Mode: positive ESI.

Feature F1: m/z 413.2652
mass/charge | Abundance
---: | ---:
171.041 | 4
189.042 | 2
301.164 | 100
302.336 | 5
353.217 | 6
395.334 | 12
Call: Ion formula probably C24H38NaO4+. This scan alone may not settle the call. Some main peaks are unassigned, so the spectrum may be mixed. RT 86.5 min.

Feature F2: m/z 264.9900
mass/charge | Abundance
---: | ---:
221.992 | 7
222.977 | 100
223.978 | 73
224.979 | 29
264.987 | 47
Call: Reads as inorganic or metal-containing ion. Confidence 0.80. RT 85.7 min.

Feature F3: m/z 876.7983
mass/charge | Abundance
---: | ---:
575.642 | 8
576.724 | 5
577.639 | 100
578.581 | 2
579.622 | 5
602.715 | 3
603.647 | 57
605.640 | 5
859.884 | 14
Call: The ion is C55H106NO6+. This scan alone may not settle the call. RT 86.2 min.

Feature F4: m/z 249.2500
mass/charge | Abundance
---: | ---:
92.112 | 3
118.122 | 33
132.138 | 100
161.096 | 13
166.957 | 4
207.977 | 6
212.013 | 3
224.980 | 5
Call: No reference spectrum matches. No confident formula. RT 86.3 min.

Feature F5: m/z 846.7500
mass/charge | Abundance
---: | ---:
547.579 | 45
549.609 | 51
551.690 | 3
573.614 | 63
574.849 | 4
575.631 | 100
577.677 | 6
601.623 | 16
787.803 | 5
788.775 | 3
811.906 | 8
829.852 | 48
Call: The ion is C53H100NO6+. This scan alone may not settle the call. RT 86.5 min.

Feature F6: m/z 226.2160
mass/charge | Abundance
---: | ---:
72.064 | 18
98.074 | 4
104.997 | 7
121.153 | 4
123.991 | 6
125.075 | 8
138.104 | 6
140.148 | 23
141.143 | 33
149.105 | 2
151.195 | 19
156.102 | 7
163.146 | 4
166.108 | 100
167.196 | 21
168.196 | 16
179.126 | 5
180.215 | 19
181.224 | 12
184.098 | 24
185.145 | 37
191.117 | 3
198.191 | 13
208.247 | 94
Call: Ion formula probably C14H28NO+. Another ion of the same compound would help confirm this. Some main peaks are unassigned, so the spectrum may be mixed. RT 86.3 min.

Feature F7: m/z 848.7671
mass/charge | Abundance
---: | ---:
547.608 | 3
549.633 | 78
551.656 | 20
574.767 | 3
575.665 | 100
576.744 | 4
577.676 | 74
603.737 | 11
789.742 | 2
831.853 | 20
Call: Ion formula probably C53H102NO6+. RT 86.7 min.

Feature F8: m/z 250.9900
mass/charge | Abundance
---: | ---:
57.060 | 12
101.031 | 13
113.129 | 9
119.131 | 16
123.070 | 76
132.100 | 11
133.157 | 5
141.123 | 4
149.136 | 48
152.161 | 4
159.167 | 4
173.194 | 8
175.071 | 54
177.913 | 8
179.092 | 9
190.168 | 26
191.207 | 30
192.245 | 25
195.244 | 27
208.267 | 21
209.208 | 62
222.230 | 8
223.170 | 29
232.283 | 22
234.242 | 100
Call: Reads as inorganic or metal-containing ion. This scan alone may not settle the call. Confidence 0.78. RT 86.1 min.

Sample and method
Source: Papio anubis
Instrument: LTQ Orbitrap Velos (Thermo Scientific)
Material: fetal cardiac tissue
Project: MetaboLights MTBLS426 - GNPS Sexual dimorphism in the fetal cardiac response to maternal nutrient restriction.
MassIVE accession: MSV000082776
